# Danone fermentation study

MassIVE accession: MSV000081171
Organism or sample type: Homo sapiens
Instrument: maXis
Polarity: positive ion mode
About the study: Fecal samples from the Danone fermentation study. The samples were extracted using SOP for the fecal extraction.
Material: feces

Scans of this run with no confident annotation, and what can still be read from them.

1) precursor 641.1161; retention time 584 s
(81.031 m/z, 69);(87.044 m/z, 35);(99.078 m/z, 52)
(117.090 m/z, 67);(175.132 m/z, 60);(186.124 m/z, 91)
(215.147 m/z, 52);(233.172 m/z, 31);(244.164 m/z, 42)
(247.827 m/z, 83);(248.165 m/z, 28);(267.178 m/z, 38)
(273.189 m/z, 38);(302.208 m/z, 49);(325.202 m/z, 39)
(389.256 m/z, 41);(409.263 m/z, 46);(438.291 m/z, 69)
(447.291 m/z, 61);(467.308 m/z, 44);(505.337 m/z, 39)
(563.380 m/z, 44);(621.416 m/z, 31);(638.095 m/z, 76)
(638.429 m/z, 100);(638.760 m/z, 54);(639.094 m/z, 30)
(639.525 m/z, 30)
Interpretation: Tentative composition C30H25O16+. A better scan would help confirm this. Some main peaks are unassigned, so the spectrum may be mixed.

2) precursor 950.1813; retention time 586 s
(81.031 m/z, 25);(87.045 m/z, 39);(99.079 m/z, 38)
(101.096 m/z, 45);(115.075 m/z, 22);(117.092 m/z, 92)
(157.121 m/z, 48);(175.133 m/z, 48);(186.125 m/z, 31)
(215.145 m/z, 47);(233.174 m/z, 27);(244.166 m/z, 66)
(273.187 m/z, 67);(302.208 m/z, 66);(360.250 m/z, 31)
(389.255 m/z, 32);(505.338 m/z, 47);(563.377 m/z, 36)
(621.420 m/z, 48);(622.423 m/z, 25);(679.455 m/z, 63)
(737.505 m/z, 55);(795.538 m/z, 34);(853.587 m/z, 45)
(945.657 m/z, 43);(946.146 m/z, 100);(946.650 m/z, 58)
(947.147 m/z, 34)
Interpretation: Fragments with one fitting formula: 117.092 C6H13O2+, 115.075 C6H11O2+, 101.096 C6H13O+. Formula: undetermined. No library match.

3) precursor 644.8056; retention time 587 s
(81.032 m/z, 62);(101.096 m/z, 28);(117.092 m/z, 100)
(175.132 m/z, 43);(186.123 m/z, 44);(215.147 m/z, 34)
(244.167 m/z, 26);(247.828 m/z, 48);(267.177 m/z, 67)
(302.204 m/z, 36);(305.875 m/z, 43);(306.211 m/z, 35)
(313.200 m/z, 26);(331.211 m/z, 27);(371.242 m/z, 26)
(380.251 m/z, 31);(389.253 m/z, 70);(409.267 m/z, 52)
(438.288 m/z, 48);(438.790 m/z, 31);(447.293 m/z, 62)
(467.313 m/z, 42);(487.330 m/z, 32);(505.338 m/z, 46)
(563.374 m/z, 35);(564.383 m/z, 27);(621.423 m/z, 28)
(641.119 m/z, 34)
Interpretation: Fragments with one fitting formula: 117.092 C6H13O2+, 101.096 C6H13O+. Formula: undetermined. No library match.

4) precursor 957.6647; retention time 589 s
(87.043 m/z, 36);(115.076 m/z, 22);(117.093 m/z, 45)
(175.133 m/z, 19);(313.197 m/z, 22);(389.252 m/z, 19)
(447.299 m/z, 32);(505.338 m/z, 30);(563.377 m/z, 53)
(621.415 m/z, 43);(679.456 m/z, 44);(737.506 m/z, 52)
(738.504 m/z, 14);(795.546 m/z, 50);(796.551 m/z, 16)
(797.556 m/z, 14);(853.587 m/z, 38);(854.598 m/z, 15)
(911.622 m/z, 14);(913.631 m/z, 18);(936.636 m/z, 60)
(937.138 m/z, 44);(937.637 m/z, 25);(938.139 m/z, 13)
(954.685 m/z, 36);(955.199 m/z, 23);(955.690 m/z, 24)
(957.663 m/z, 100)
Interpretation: Neutral losses: C2H6O to 911.622. Fragments with one fitting formula: 87.043 C4H7O2+. Formula: undetermined. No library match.

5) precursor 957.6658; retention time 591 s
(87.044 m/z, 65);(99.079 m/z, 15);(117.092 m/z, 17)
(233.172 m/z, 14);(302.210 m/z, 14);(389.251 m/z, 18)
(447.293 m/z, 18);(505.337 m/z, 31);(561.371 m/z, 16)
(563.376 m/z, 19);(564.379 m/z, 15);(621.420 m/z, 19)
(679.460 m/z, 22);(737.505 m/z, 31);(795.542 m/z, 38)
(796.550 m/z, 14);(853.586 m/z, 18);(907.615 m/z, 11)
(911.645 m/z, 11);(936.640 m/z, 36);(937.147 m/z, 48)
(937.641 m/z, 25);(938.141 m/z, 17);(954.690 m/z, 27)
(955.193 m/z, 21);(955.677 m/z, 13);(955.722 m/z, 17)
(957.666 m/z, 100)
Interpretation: Fragments with one fitting formula: 117.092 C6H13O2+, 87.044 C4H7O2+. Formula: undetermined. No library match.

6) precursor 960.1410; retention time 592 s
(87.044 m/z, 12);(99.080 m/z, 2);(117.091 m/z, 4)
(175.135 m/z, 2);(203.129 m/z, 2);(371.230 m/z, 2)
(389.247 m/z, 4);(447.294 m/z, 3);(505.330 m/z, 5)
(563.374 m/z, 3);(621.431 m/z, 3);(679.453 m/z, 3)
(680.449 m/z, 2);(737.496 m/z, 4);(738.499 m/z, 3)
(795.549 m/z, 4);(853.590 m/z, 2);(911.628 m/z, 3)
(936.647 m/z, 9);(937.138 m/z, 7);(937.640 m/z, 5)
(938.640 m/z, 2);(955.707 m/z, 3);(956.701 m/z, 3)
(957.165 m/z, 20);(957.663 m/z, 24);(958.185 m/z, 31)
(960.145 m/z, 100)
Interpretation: Fragments with one fitting formula: 117.091 C6H13O2+, 87.044 C4H7O2+. Formula: undetermined. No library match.

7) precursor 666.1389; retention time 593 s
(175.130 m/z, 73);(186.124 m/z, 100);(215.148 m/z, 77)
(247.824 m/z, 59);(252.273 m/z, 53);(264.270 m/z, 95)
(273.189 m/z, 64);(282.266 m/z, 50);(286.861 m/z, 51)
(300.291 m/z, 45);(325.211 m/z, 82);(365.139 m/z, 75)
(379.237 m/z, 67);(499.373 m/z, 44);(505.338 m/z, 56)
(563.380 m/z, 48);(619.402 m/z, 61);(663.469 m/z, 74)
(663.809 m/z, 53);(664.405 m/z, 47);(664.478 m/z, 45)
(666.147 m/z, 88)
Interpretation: Reads as inorganic or metal-containing ion. A better scan would help confirm this. Confidence 0.77.

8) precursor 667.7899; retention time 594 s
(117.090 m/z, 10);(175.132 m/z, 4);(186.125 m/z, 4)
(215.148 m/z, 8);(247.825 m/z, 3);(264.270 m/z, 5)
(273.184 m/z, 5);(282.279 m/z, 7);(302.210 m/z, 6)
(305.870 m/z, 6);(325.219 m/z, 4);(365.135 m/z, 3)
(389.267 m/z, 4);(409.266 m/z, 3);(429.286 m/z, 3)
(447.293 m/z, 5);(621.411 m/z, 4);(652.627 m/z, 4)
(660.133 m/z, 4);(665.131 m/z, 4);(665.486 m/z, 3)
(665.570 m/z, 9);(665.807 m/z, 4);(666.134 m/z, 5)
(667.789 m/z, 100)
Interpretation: Reads as inorganic or metal-containing ion. A better scan would help confirm this. Confidence 0.78.

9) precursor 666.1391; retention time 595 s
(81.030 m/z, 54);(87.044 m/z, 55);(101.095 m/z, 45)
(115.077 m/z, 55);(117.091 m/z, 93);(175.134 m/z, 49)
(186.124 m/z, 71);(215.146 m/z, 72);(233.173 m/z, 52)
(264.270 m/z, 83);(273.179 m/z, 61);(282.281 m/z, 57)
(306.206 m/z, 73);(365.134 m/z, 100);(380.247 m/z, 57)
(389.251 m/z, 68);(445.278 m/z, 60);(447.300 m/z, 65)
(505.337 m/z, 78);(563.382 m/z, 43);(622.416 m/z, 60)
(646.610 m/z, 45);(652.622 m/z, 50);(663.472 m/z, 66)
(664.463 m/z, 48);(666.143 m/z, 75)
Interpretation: Reads as inorganic or metal-containing ion. A better scan would help confirm this. Confidence 0.78.

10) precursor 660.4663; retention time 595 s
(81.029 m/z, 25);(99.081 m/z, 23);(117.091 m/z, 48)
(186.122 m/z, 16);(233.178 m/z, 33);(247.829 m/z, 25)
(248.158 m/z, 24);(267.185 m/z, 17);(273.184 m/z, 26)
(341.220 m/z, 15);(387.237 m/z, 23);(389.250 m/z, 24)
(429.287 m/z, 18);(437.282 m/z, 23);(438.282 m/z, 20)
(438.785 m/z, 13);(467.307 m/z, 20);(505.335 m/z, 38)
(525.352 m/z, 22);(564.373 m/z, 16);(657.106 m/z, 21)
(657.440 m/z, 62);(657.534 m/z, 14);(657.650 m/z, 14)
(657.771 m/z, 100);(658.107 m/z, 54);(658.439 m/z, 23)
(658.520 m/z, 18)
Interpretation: Fragments with one fitting formula: 117.091 C6H13O2+, 99.081 C6H11O+. Formula: undetermined. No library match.

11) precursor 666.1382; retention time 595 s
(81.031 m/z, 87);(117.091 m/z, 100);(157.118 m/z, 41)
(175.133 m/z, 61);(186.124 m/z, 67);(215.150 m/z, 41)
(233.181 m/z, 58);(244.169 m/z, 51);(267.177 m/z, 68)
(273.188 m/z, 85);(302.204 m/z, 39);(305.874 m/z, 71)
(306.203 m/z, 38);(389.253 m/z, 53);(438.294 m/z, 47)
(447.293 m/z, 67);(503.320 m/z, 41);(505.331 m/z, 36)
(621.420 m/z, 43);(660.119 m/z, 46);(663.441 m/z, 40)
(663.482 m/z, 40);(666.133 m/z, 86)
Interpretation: Reads as inorganic or metal-containing ion. A better scan would help confirm this. Confidence 0.78.

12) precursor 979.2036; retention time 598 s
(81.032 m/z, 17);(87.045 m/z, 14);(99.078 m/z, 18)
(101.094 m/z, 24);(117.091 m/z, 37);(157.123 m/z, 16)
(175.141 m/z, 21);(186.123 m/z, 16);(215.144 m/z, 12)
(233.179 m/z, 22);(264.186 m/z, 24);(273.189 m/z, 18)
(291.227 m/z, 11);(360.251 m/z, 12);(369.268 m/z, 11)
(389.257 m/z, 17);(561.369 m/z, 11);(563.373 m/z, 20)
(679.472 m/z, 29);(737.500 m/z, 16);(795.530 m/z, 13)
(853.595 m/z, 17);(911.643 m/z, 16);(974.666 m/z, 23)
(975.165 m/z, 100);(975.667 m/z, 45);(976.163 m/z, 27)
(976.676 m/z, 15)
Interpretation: Fragments with one fitting formula: 157.123 C9H17O2+, 117.091 C6H13O2+. Formula: undetermined. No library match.

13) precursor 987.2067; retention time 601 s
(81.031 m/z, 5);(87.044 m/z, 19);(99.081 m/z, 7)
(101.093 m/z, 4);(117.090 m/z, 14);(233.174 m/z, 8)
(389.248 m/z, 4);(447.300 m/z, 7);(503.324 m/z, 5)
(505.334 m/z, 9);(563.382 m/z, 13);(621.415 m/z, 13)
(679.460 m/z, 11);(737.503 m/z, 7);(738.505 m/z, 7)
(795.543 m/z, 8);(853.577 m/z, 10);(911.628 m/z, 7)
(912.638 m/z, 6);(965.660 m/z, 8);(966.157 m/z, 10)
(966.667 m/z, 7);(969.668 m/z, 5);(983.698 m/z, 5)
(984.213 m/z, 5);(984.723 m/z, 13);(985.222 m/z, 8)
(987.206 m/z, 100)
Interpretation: Fragments with one fitting formula: 99.081 C6H11O+, 87.044 C4H7O2+. Formula: undetermined. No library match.

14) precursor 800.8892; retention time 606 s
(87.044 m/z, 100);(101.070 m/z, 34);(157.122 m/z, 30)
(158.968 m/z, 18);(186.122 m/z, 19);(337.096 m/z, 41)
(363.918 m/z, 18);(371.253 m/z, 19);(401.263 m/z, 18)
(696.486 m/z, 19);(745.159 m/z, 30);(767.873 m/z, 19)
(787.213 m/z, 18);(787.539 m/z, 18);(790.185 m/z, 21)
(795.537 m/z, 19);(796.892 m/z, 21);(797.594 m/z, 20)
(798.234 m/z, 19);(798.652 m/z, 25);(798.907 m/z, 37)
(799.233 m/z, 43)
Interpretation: Fragments with one fitting formula: 101.070 C4H9N2O+, 87.044 C4H7O2+. Formula: undetermined. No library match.

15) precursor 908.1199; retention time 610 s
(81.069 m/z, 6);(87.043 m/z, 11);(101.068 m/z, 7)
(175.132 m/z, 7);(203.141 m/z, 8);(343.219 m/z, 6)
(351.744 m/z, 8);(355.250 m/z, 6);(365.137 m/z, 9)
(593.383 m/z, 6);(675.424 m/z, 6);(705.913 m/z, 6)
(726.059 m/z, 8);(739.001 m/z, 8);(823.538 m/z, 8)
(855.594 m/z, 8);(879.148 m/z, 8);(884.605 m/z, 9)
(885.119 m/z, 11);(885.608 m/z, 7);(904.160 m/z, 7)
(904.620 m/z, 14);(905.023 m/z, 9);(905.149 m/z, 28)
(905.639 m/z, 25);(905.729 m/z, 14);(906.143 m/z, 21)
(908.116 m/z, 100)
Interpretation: Fragments with one fitting formula: 87.043 C4H7O2+, 81.069 C6H9+. Formula: undetermined. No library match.

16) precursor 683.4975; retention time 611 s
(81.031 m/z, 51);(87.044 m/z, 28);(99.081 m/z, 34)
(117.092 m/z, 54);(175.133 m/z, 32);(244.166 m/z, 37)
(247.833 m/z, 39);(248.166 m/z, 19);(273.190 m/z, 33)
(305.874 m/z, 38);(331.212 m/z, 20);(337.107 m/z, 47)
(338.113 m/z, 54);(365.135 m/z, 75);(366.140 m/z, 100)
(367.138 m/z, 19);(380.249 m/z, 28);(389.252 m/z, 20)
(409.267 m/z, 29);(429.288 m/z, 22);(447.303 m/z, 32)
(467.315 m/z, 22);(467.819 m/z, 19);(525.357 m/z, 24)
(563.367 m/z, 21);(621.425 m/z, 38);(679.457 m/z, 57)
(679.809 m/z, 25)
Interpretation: Fragments with one fitting formula: 99.081 C6H11O+, 87.044 C4H7O2+. Formula: undetermined. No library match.

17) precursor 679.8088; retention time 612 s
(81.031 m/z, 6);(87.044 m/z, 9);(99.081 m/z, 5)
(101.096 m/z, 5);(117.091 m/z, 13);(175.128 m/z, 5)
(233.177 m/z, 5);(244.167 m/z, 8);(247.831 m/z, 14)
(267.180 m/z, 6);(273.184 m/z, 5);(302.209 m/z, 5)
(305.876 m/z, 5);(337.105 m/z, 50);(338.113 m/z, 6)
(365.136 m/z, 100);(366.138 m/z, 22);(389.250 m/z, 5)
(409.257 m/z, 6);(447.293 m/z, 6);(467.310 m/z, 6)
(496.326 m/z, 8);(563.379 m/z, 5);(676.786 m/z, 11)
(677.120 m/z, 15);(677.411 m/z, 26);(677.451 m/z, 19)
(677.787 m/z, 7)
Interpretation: Fragments with one fitting formula: 117.091 C6H13O2+, 101.096 C6H13O+, 87.044 C4H7O2+. Formula: undetermined. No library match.

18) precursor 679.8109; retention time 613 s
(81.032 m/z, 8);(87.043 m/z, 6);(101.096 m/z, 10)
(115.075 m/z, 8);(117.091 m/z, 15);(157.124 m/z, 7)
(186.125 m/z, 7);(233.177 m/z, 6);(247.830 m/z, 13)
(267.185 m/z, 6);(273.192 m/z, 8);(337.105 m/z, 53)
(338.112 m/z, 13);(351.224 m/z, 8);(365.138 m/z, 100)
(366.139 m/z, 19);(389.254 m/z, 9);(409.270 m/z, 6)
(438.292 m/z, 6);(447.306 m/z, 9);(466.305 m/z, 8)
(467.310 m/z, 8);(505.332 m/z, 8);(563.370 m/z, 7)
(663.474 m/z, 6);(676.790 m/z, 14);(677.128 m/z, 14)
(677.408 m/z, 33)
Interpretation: Fragments with one fitting formula: 117.091 C6H13O2+, 115.075 C6H11O2+, 87.043 C4H7O2+. Formula: undetermined. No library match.

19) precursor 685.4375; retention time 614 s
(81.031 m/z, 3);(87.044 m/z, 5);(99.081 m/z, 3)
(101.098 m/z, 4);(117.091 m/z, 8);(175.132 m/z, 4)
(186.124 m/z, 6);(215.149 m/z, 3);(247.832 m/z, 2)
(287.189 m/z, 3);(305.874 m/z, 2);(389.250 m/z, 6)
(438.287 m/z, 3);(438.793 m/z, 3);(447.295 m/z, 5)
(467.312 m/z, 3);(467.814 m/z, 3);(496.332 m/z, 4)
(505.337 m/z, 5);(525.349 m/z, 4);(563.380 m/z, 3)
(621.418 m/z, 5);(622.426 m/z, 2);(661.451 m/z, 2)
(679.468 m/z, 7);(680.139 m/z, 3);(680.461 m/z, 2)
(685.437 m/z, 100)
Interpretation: Tentative composition C42H63NaO4P+. Another ion of the same compound would help confirm this.
